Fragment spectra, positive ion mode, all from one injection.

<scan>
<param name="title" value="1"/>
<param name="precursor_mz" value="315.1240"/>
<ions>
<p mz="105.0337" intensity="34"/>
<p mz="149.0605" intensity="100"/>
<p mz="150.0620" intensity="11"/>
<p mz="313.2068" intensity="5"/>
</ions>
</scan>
Likely Diethylene glycol dibenzoate, O=C(OCCOCCOC(=O)c1ccccc1)c1ccccc1 or a close isomer (C18H18O5, [M+H]+). Confidence 0.89. Retention 6.1 min.
Candidates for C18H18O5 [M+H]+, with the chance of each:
0.42 Diethylene glycol dibenzoate, O=C(OCCOCCOC(=O)c1ccccc1)c1ccccc1
0.58 something else

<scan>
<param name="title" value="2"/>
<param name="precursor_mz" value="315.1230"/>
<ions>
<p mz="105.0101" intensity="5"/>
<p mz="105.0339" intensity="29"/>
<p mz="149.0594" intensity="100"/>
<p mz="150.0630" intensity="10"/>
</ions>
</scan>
Likely Diethylene glycol dibenzoate, O=C(OCCOCCOC(=O)c1ccccc1)c1ccccc1 or a close isomer (C18H18O5, [M+H]+). Confidence 0.89. Retention 2.8 min.
Candidates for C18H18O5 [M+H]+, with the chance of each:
0.42 Diethylene glycol dibenzoate, O=C(OCCOCCOC(=O)c1ccccc1)c1ccccc1
0.58 something else

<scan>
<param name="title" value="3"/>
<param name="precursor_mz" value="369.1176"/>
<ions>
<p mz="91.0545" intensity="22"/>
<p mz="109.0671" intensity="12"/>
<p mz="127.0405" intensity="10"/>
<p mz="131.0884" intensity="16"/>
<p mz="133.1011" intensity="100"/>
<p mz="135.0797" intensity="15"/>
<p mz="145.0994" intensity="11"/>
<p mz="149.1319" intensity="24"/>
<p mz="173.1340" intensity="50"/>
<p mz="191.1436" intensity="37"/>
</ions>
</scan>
Tentative composition C17H21O9+. Another ion of the same compound would help confirm this. Confidence 0.75. Retention 3.4 min.

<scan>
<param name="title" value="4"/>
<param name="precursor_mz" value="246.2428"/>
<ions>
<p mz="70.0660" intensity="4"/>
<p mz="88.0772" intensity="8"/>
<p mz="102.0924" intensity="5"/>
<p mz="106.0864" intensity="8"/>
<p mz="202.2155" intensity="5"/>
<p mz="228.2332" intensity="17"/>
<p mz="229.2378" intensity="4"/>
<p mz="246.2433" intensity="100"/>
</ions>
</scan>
Ion C14H32NO2+, likely [M+H]+ of C14H31NO2; structure open. A better scan would help confirm this. Confidence 0.84. Retention 5.1 min.
Candidates, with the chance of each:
0.27 2-[decyl(2-hydroxyethyl)amino]ethanol, CCCCCCCCCCN(CCO)CCO as [M+H]+
0.04 Myristic acid, CCCCCCCCCCCCCC(=O)O as [M+NH4]+
0.69 something else

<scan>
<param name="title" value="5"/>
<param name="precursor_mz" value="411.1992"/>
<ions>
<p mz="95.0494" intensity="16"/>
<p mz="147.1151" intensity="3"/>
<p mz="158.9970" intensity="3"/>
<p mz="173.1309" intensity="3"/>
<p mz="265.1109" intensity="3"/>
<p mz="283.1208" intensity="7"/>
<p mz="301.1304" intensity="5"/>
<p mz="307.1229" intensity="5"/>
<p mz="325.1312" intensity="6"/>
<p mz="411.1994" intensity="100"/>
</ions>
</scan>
Ion formula C19H32NaO8+; adduct and structure open. A better scan would help confirm this. Retention 3.3 min.

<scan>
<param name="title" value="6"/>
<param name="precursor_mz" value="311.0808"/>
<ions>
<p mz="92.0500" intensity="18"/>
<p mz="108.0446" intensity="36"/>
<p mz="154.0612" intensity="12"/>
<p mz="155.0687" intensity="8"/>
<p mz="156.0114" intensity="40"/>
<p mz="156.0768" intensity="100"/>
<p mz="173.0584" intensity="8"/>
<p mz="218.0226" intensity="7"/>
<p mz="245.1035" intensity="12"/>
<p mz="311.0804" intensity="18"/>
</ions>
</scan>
[M+H]+ of C12H14N4O4S, probably Sulfadimethoxine, COc1cc(NS(=O)(=O)c2ccc(N)cc2)nc(OC)n1. Likely class: Benzene and substituted derivatives. Confidence 0.79. Retention 4.4 min.
Candidates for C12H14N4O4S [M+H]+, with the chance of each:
0.79 Sulfadimethoxine, COc1cc(NS(=O)(=O)c2ccc(N)cc2)nc(OC)n1
0.09 sulphamoprine, COc1cc(OC)nc(NS(=O)(=O)c2ccc(N)cc2)n1
0.05 Sulfadoxine, COc1ncnc(NS(=O)(=O)c2ccc(N)cc2)c1OC
0.07 something else

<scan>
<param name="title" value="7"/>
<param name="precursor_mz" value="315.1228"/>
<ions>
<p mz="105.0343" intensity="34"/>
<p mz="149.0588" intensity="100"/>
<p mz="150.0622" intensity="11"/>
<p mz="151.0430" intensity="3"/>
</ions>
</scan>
Tentative composition C18H19O5+. A better scan would help confirm this. Confidence 0.72. Retention 1.2 min.

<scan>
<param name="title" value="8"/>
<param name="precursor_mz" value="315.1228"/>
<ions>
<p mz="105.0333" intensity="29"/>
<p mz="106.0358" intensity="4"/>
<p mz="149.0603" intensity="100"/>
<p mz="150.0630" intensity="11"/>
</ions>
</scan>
Likely Diethylene glycol dibenzoate, O=C(OCCOCCOC(=O)c1ccccc1)c1ccccc1 or a close isomer (C18H18O5, [M+H]+). Confidence 0.89. Retention 0.1 min.
Candidates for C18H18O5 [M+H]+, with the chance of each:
0.42 Diethylene glycol dibenzoate, O=C(OCCOCCOC(=O)c1ccccc1)c1ccccc1
0.58 something else

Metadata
Source given for the study: food metagenome
Mass spectrometer: maXis
Preparation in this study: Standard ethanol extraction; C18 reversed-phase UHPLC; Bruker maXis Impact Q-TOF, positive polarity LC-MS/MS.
Run details: method: C18 RP-UHPLC, positive mode LC-MS/MS, Bruker maXis Impact; extract: ethanol; material: arugula
Dataset: GFOP - Food - Plate2 fruit vegetable
Accession: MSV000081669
